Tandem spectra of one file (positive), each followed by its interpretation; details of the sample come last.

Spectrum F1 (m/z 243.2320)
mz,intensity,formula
83.0862,92,C6H11+ (C9H20O2 lost)
85.1019,999,C6H13+ (C9H18O2 lost)
87.0811,385,C5H11O+ (C10H20O lost)
95.0860,53,C7H11+ (C8H20O2 lost)
103.0759,108,C5H11O2+ (C10H20 lost)
110.9398,49,
131.9489,51,
Annotation?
Likely formula C15H30O2 ([M+H]+, ion C15H31O2+). Confidence 0.77. RT = 6.7 min

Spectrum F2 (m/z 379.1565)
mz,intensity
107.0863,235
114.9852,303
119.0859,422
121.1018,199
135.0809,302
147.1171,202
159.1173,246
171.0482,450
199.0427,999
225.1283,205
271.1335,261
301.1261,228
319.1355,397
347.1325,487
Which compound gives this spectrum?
Tentative formulas, best first: C20H27O5S+, score 0.11. Neutral losses: CH4O to 347.1325, C2H4O2 to 319.1355. Small ions: 159.1173 C12H15+, 147.1171 C11H15+, 121.1018 C9H13+, 119.0859 C9H11+, 107.0863 C8H11+. RT = 5.8 min

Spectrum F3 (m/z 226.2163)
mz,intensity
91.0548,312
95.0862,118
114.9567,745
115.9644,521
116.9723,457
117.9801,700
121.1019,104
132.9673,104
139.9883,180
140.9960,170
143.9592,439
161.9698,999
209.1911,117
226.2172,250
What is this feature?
Tentative composition C14H28NO+. The call may need more than this one scan. Some main peaks are unassigned, so the spectrum may be mixed. RT = 5.6 min

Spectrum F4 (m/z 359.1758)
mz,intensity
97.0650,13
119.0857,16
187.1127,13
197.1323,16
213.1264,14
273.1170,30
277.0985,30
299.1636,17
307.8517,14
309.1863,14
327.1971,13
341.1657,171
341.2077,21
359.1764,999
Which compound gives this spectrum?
Tentative formulas, best first: C23H23N2O2+, score 0.80. If right, neutral C23H22N2O2, [M+H]+. If C23H23N2O2+: fragments: 341.1657 C23H21N2O+, 277.0985 C17H13N2O2+, 197.1323 C15H17+, 187.1127 C13H15O+, 119.0857 C9H11+, 97.0650 C6H9O+. Neutral losses: H2O to 341.1657. RT = 6.6 min

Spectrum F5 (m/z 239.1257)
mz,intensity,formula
95.0859,145,C7H11+ (C4H9NaO4 lost)
109.1018,125,C8H13+ (C3H7NaO4 lost)
119.0855,128,C9H11+ (C2H9NaO4 lost)
121.1013,115,C9H13+ (C2H7NaO4 lost)
123.0812,151,C8H11O+ (C3H9NaO3 lost)
133.1015,124,C10H13+ (CH7NaO4 lost)
161.1326,204,
165.0914,203,C10H13O2+ (CH7NaO2 lost)
179.1063,191,C11H15O2+ (H5NaO2 lost)
179.1433,119,
207.1024,151,
207.1381,192,
221.0967,125,
239.1258,999,precursor
Identity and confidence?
Composition C11H20NaO4+; not identified further. This ion alone may not settle the call. Confidence 0.98. RT = 5.1 min

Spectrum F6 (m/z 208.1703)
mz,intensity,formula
79.0550,203,C6H7+ (C7H15NO lost)
81.0706,260,C6H9+ (C7H13NO lost)
84.9604,999,
93.0706,220,C7H9+ (C6H13NO lost)
95.0861,169,C7H11+ (C6H11NO lost)
96.0813,143,C6H10N+ (C7H12O lost)
107.0860,202,C8H11+ (C5H11NO lost)
110.0968,208,C7H12N+ (C6H10O lost)
121.1015,153,C9H13+ (C4H9NO lost)
124.1124,255,C8H14N+ (C5H8O lost)
125.9864,181,
138.1277,165,C9H16N+ (C4H6O lost)
143.9969,168,
180.1749,645,C12H22N+ (CO lost)
Annotation?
Tentative composition C13H22NO+. Confidence 0.58. RT = 5.0 min.
Candidates for C13H23NO2 [M+H-H2O]+, with the chance of each: 12-cyanododecanoic acid, N#CCCCCCCCCCCCC(=O)O 0.12; other 0.88

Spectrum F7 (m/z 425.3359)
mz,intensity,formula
81.0705,58,C6H9+
95.0861,53,C7H11+
97.0654,65,C6H9O+
107.0859,53,C8H11+
109.1019,52,C8H13+
121.1016,43,C9H13+
135.1172,45,C10H15+
196.1700,999,C12H22NO+
210.1856,369,C13H24NO+
213.1964,269,C12H25N2O+
224.2012,463,C14H26NO+
227.2122,67,C13H27N2O+ (C11H18O3 lost)
241.2282,72,C14H29N2O+ (C10H16O3 lost)
408.3096,61,
What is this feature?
Likely formula C24H44N2O4 ([M+H]+, ion C24H45N2O4+). Confidence 0.80. RT = 5.5 min

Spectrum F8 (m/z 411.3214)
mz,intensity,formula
81.0708,102,C6H9+
93.0708,125,C7H9+
95.0862,176,C7H11+
105.0702,147,C8H9+
107.0861,104,C8H11+
109.1019,238,C8H13+
119.0862,156,C9H11+
133.1014,112,C10H13+
145.1012,102,C11H13+
149.0962,108,C10H13O+
154.1229,999,C9H16NO+
171.1175,118,C13H15+
171.1494,524,C9H19N2O+
187.1121,99,C13H15O+
What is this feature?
Tentative composition C23H43N2O4+. A better scan would help confirm this. Confidence 0.88. RT = 5.4 min

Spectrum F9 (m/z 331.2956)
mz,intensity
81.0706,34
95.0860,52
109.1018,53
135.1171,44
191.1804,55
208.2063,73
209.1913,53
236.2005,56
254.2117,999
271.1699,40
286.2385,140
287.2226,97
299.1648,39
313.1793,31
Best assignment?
Tentative formulas, best first: C18H39N2O3+, score 0.30. Neutral losses: C2H7N to 286.2385. Small ions: 109.1018 C8H13+, 95.0860 C7H11+. RT = 5.6 min

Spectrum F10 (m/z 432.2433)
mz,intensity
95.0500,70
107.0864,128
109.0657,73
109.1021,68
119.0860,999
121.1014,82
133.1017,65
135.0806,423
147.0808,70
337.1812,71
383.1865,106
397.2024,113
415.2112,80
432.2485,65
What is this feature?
Tentative formulas, best first: C25H35KN3O+, score 0.63. If right, neutral C25H35N3O, [M+K]+. If C25H35KN3O+: assigned ions: 147.0808 C10H11O+, 135.0806 C9H11O+, 133.1017 C10H13+, 121.1014 C9H13+, 119.0860 C9H11+, 109.1021 C8H13+, 109.0657 C7H9O+, 107.0864 C8H11+, 95.0500 C6H7O+. RT = 5.3 min

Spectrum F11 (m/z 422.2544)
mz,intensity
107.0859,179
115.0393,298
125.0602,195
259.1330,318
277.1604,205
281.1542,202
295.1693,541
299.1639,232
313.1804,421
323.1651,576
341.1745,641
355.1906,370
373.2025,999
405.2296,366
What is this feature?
Neutral losses: NH3 to 405.2296. Small ions: 115.0393 C5H7O3+, 107.0859 C8H11+. RT = 5.4 min

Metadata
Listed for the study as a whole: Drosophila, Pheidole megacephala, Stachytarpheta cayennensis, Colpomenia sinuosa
Acquired on: Q Exactive
This injection: latitude and longitude as deposited: 21.63 N, 158.04 W; extract: methanol (100%); method: C18 reverse phase, positive mode, Q Exactive; material: seawater dissolved organic matter
Project: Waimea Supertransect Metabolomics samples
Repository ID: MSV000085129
